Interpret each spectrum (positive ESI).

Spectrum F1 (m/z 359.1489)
strong (>30%): 137.0597 [C8H9O2+] 175.0755 [C11H11O2+ (C9H12O4 lost)]
medium (5-30%): 91.0543 [C7H7+] 119.0492 [C8H7O+] 133.0648 [C9H9O+] 147.0441 [C9H7O2+] 149.0599 [C9H9O2+] 151.0755 [C9H11O2+] 161.0598 [C10H9O2+ (C10H14O4 lost)] 162.0676 [C10H10O2+•] 179.0703 [C10H11O3+ (C10H12O3 lost)] 187.0755 [C12H11O2+ (C8H12O4 lost)] 193.0859 [C11H13O3+ (C9H10O3 lost)] 205.0861 [C12H13O3+ (C8H10O3 lost)] 219.0803 251.1066 [C17H15O2+ (C3H8O4 lost)] 279.1016 [C18H15O3+ (C2H8O3 lost)] 309.1116 [C19H17O4+ (CH6O2 lost)]
weak (<5%): 105.0701 [C8H9+] 121.0651 [C8H9O+] 291.1018 [C19H15O3+ (CH8O3 lost)] 311.1267 [C19H19O4+ (CH4O2 lost)]
Interpretation: Tentatively COc1cc(C(O)C(CO)Oc2ccc(C=CCO)cc2OC)ccc1O (C20H24O7, [M+H-H2O]+). RT 2.2 min.
Ranked candidates for C20H24O7 [M+H-H2O]+: COc1cc(C(O)C(CO)Oc2ccc(C=CCO)cc2OC)ccc1O (0.59); not listed (0.41)

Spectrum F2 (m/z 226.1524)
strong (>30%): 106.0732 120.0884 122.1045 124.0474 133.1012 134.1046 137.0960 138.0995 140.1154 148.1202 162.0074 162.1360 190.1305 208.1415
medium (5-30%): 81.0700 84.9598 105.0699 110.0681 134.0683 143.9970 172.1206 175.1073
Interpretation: Composition C13H21O3+; not identified further. The selected precursor is its M+1 isotope peak. RT 2.3 min.

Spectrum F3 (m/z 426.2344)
strong (>30%): 85.0285 [C4H5O2+] 97.0286 [C5H5O2+] 115.0390 [C5H7O3+] 127.0390 [C6H7O3+] 133.0496 [C5H9O4+] 145.0497 [C6H9O4+]
medium (5-30%): 97.1013 [C7H13+] 109.0282 [C6H5O2+] 163.0604 [C6H11O5+] 223.0606 [C11H11O5+] 229.1436 [C12H21O4+ (C6H15NO6 lost)] 241.0707 259.0815
weak (<5%): 81.0338 [C5H5O+] 99.0440 [C5H7O2+]
Interpretation: Ion C18H36NO10+, likely [M+NH4]+ of C18H32O10; structure open. RT 2.4 min.

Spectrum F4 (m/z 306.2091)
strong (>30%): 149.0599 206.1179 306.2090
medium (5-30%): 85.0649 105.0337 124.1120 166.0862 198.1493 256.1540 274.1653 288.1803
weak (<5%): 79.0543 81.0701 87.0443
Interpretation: Low-mass fragments fit 85.0649 C5H9O+, 79.0543 C6H7+. RT 2.5 min.

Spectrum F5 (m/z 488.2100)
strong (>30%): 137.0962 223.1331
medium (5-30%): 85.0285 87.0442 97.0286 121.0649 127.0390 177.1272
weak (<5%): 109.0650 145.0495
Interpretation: Candidate ion formulas, none certain: C26H34NO6S+ 0.61; C20H35NNaO11+ 0.18. Assuming C26H34NO6S+: fragment formulas: 223.1331 C13H19O3+, 177.1272 C12H17O+, 145.0495 C6H9O4+, 137.0962 C9H13O+, 127.0390 C6H7O3+, 121.0649 C8H9O+, 109.0650 C7H9O+, 97.0286 C5H5O2+, 87.0442 C4H7O2+, 85.0285 C4H5O2+. RT 2.6 min.

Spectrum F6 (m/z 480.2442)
strong (>30%): 85.0286 [C4H5O2+] 93.0701 [C7H9+] 97.0285 [C5H5O2+] 115.0390 [C5H7O3+] 127.0389 [C6H7O3+] 133.0498 [C5H9O4+] 133.1014 [C10H13+] 145.0498 [C6H9O4+]
medium (5-30%): 81.0337 [C5H5O+] 81.0701 [C6H9+] 83.0494 [C5H7O+] 91.0543 [C7H7+] 95.0490 [C6H7O+] 95.0856 [C7H11+] 103.0391 [C4H7O3+] 105.0698 [C8H9+] 107.0854 [C8H11+] 109.0285 [C6H5O2+] 121.1010 [C9H13+] 123.1170 [C9H15+] 151.1118 [C10H15O+] 169.1220 [C10H17O2+]
Interpretation: Ion C21H38NO11+, likely [M+NH4]+ of C21H34O11; structure open. A better scan would help confirm this. RT 2.7 min.

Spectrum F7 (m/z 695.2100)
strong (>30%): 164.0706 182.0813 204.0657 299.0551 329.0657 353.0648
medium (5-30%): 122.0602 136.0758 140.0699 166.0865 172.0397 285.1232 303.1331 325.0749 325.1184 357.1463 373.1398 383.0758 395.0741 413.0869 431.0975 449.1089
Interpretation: Low-mass fragments fit 136.0758 C8H10NO+, 122.0602 C7H8NO+. RT 2.7 min.

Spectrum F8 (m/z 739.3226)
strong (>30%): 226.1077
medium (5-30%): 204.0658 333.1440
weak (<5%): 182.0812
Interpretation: Candidate ion formulas, none certain: C42H47N2O10+ 0.08. RT 2.7 min.

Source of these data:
Sample origin: Cucumis melo
MS platform: q-exactive
Study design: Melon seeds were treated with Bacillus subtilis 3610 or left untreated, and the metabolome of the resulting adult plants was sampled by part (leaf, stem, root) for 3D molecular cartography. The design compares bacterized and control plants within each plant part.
Run details: treatment: seed bacterization with Bacillus subtilis 3610; material: stem; time: 45 days plant
Data set: Bacterized plants 2 - control and 3610
Tags: Bacillus, melon
MassIVE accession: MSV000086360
